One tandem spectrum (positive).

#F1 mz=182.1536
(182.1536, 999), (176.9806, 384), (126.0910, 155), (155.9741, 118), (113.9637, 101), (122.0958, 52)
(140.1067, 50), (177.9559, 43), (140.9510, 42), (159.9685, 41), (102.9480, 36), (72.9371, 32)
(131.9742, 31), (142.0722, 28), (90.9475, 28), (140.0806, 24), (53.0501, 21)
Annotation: Neutral losses: C3H6 to 140.1067, C4H8 to 126.0910. Ion C11H20NO+, likely [M+H]+ of C11H19NO; structure open. Observed at 3.4 min.

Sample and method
MS platform: Q Exactive
Run details: run type: blank
Study: ABX 3D Mouse Plates 22-28
